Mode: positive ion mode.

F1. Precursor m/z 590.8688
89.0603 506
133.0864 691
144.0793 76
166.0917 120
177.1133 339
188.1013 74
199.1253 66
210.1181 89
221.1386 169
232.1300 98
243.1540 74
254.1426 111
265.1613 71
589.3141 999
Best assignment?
By mass alone: 89.0603 C4H9O2+. Commonly read as 89.0603 (polyethylene glycol unit), though other structures fit. Retention 215 s.

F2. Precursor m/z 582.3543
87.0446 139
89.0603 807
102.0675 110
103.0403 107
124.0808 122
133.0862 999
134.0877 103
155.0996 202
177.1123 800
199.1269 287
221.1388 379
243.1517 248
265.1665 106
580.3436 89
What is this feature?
By mass alone: 89.0603 C4H9O2+, 87.0446 C4H7O2+. Commonly read as 89.0603 (polyethylene glycol unit), though other structures fit. Retention 215 s.

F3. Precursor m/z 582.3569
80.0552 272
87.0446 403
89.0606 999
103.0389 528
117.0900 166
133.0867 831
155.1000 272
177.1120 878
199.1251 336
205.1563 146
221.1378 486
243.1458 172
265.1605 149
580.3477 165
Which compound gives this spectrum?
Tentative composition C38H48NO4+. This ion alone may not settle the call. Retention 217 s.

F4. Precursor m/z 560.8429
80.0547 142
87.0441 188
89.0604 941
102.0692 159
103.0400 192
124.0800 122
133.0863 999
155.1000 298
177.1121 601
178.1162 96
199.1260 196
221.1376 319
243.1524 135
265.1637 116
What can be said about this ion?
By mass alone: 89.0604 C4H9O2+, 87.0441 C4H7O2+. Commonly read as 89.0604 (polyethylene glycol unit), though other structures fit. Retention 214 s.

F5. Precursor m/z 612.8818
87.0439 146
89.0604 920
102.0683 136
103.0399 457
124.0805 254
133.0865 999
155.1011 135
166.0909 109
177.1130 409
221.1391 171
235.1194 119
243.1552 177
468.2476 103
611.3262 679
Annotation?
By mass alone: 89.0604 C4H9O2+, 87.0439 C4H7O2+. Commonly read as 89.0604 (polyethylene glycol unit), though other structures fit. Retention 218 s.

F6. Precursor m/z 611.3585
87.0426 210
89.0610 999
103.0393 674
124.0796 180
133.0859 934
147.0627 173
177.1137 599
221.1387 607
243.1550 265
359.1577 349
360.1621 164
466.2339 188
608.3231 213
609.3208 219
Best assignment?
Tentative composition C36H51O8+. A better scan would help confirm this. Retention 219 s.

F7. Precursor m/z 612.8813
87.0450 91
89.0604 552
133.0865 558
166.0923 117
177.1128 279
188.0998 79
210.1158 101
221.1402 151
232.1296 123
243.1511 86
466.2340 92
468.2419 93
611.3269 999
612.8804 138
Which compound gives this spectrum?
By mass alone: 89.0604 C4H9O2+. Commonly read as 89.0604 (polyethylene glycol unit), though other structures fit. Retention 216 s.

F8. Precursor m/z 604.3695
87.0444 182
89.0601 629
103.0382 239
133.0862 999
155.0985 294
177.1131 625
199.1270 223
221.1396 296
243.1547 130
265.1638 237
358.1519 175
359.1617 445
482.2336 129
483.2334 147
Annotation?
Tentative composition C30H54NO11+. A better scan would help confirm this. Retention 218 s.

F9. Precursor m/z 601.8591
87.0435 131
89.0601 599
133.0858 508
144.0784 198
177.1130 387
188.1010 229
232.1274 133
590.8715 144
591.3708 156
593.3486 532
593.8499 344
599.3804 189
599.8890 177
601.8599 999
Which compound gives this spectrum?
By mass alone: 89.0601 C4H9O2+, 87.0435 C4H7O2+. Commonly read as 89.0601 (polyethylene glycol unit), though other structures fit. Retention 215 s.

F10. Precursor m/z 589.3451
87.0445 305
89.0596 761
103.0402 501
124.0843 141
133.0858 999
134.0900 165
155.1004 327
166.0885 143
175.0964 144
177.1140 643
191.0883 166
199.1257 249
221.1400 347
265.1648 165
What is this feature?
By mass alone: 89.0596 C4H9O2+, 87.0445 C4H7O2+. Commonly read as 89.0596 (polyethylene glycol unit), though other structures fit. Retention 217 s.

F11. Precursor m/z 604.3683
87.0449 119
89.0600 697 (C4H9O2+)
117.0894 80
124.0811 161
133.0864 999
155.0988 134
177.1119 702 (C8H17O4+)
199.1251 278
221.1385 454 (C10H21O5+)
243.1529 206
265.1671 171 (C15H23NO3+•)
359.1618 280
482.2291 89
601.8575 91
Annotation?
Tentative composition C30H54NO11+. A better scan would help confirm this. Retention 217 s.

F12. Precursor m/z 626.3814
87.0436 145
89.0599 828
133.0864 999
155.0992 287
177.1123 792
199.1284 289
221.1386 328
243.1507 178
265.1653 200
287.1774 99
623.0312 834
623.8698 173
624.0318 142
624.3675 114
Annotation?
By mass alone: 89.0599 C4H9O2+, 87.0436 C4H7O2+. Commonly read as 89.0599 (polyethylene glycol unit), though other structures fit. Retention 219 s.

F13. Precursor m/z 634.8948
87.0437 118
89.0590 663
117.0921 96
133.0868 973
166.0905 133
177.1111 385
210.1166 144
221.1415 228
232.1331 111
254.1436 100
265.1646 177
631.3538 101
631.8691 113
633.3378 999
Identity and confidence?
By mass alone: 89.0590 C4H9O2+, 87.0437 C4H7O2+. Commonly read as 89.0590 (polyethylene glycol unit), though other structures fit. Retention 219 s.

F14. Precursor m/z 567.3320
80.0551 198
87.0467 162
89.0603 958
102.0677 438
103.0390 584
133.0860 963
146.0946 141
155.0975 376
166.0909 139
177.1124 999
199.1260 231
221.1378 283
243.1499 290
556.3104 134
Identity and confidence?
By mass alone: 103.0390 C4H7O3+, 89.0603 C4H9O2+. Commonly read as 89.0603 (polyethylene glycol unit), though other structures fit. Retention 216 s.

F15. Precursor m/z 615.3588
89.0601 808 (C4H9O2+)
133.0863 999
144.0776 189
177.1126 531 (C8H17O4+)
188.1040 329
210.1173 377
221.1398 236
243.1523 175
265.1644 165 (C12H25O6+)
276.1541 174
611.8303 281
612.3318 349
612.8763 192
613.3826 225
Which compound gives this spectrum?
Tentative composition C28H55O14+. This ion alone may not settle the call. Retention 217 s.

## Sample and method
Sample origin: Homo sapiens
Instrument: maXis
Preparation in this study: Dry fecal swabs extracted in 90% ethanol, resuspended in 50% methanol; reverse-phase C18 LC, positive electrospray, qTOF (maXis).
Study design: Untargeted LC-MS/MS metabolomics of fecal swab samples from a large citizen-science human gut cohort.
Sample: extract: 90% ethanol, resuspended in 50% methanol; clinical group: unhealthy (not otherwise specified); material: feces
Study: AmericanGut3K dataset
